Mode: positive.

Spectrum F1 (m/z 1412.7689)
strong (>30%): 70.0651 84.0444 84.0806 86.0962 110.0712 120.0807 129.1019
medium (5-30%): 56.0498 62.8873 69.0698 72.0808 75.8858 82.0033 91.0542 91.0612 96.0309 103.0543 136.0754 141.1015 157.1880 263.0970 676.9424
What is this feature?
Low-mass fragments fit 136.0754 C8H10NO+, 129.1019 C6H13N2O+, 120.0807 C8H10N+, 110.0712 C5H8N3+, 103.0543 C8H7+, 91.0542 C7H7+, 86.0962 C5H12N+, 84.0806 C5H10N+, 84.0444 C4H6NO+, 72.0808 C4H10N+, 70.0651 C4H8N+, 69.0698 C5H9+, 56.0498 C3H6N+. Often a marker: 136.0754 (tyrosine immonium), 120.0807 (phenylalanine immonium), 110.0712 (histidine immonium); isomers are possible. Retention 292 s.

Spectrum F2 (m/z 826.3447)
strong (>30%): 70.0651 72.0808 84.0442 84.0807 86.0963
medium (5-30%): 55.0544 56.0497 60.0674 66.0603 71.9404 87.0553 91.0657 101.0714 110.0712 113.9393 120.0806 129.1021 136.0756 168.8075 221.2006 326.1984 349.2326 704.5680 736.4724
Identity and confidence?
Low-mass fragments fit 136.0756 C8H10NO+, 129.1021 C6H13N2O+, 120.0806 C8H10N+, 110.0712 C5H8N3+, 101.0714 C4H9N2O+, 87.0553 C3H7N2O+, 86.0963 C5H12N+, 84.0807 C5H10N+, 84.0442 C4H6NO+, 72.0808 C4H10N+, 70.0651 C4H8N+, 56.0497 C3H6N+, 55.0544 C4H7+. Often a marker: 136.0756 (tyrosine immonium), 120.0806 (phenylalanine immonium), 110.0712 (histidine immonium); isomers are possible. Retention 300 s.

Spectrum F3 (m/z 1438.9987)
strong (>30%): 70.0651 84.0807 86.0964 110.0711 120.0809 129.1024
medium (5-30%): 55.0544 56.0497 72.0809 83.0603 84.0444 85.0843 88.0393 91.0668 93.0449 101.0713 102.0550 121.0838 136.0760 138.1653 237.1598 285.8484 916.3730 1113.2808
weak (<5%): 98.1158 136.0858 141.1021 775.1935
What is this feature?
Low-mass fragments fit 136.0760 C8H10NO+, 129.1024 C6H13N2O+, 120.0809 C8H10N+, 110.0711 C5H8N3+, 102.0550 C4H8NO2+, 101.0713 C4H9N2O+, 93.0449 C5H5N2+, 88.0393 C3H6NO2+, 86.0964 C5H12N+, 84.0807 C5H10N+, 84.0444 C4H6NO+, 83.0603 C4H7N2+, 72.0809 C4H10N+, 70.0651 C4H8N+, 56.0497 C3H6N+, 55.0544 C4H7+. Often a marker: 136.0760 (tyrosine immonium), 120.0809 (phenylalanine immonium), 110.0711 (histidine immonium); isomers are possible. Retention 292 s.

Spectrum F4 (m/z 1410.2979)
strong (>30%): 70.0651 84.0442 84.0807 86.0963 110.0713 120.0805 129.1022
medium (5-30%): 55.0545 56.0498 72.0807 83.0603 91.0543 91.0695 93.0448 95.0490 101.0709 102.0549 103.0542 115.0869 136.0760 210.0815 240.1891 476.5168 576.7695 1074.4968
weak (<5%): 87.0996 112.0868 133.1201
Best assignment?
Low-mass fragments fit 136.0760 C8H10NO+, 129.1022 C6H13N2O+, 120.0805 C8H10N+, 115.0869 C5H11N2O+, 110.0713 C5H8N3+, 103.0542 C8H7+, 102.0549 C4H8NO2+, 101.0709 C4H9N2O+, 95.0490 C6H7O+, 93.0448 C5H5N2+, 91.0543 C7H7+, 86.0963 C5H12N+, 84.0807 C5H10N+, 84.0442 C4H6NO+, 83.0603 C4H7N2+, 72.0807 C4H10N+, 70.0651 C4H8N+, 56.0498 C3H6N+, 55.0545 C4H7+. Often a marker: 136.0760 (tyrosine immonium), 120.0805 (phenylalanine immonium), 110.0713 (histidine immonium); isomers are possible. Retention 294 s.

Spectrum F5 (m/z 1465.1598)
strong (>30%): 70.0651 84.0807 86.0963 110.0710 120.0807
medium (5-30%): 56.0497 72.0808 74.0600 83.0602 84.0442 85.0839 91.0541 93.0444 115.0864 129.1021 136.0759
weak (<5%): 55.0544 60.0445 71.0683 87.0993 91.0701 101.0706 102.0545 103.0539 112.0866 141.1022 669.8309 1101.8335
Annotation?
Low-mass fragments fit 136.0759 C8H10NO+, 129.1021 C6H13N2O+, 120.0807 C8H10N+, 115.0864 C5H11N2O+, 110.0710 C5H8N3+, 93.0444 C5H5N2+, 91.0541 C7H7+, 86.0963 C5H12N+, 84.0807 C5H10N+, 84.0442 C4H6NO+, 83.0602 C4H7N2+, 74.0600 C3H8NO+, 72.0808 C4H10N+, 70.0651 C4H8N+, 56.0497 C3H6N+. Often a marker: 136.0759 (tyrosine immonium), 120.0807 (phenylalanine immonium), 110.0710 (histidine immonium); isomers are possible. Retention 295 s.

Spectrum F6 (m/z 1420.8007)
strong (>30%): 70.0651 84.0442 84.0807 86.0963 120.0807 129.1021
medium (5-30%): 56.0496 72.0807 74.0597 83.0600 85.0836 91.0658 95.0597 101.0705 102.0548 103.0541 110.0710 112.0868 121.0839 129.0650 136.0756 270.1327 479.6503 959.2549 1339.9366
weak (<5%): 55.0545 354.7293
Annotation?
Low-mass fragments fit 136.0756 C8H10NO+, 129.1021 C6H13N2O+, 120.0807 C8H10N+, 112.0868 C5H10N3+, 110.0710 C5H8N3+, 103.0541 C8H7+, 102.0548 C4H8NO2+, 101.0705 C4H9N2O+, 95.0597 C5H7N2+, 86.0963 C5H12N+, 84.0807 C5H10N+, 84.0442 C4H6NO+, 83.0600 C4H7N2+, 74.0597 C3H8NO+, 72.0807 C4H10N+, 70.0651 C4H8N+, 56.0496 C3H6N+. Often a marker: 120.0807 (phenylalanine immonium), 110.0710 (histidine immonium), 86.0963 (leucine or isoleucine immonium); isomers are possible. Retention 300 s.

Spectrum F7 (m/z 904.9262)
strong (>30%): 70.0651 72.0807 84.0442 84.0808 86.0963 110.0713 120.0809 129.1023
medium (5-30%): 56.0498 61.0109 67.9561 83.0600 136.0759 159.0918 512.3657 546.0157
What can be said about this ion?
Low-mass fragments fit 159.0918 C10H11N2+, 136.0759 C8H10NO+, 129.1023 C6H13N2O+, 120.0809 C8H10N+, 110.0713 C5H8N3+, 86.0963 C5H12N+, 84.0808 C5H10N+, 84.0442 C4H6NO+, 83.0600 C4H7N2+, 72.0807 C4H10N+, 70.0651 C4H8N+, 56.0498 C3H6N+. Often a marker: 136.0759 (tyrosine immonium), 120.0809 (phenylalanine immonium), 110.0713 (histidine immonium); isomers are possible. Retention 298 s.

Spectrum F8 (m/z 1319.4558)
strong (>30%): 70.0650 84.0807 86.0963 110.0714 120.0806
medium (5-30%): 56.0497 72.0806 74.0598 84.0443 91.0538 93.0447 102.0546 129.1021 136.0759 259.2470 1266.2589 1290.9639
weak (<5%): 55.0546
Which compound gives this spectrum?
Low-mass fragments fit 136.0759 C8H10NO+, 129.1021 C6H13N2O+, 120.0806 C8H10N+, 110.0714 C5H8N3+, 102.0546 C4H8NO2+, 93.0447 C5H5N2+, 91.0538 C7H7+, 86.0963 C5H12N+, 84.0807 C5H10N+, 84.0443 C4H6NO+, 74.0598 C3H8NO+, 72.0806 C4H10N+, 70.0650 C4H8N+, 56.0497 C3H6N+. Often a marker: 120.0806 (phenylalanine immonium), 110.0714 (histidine immonium), 86.0963 (leucine or isoleucine immonium); isomers are possible. Retention 296 s.

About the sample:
Organism: Mus musculus
MS platform: Q Exactive
This injection: material: cecum; extract: 70% methanol; genotype: Baat knockout
Study: BAAT knockout mouse metabolome
Repository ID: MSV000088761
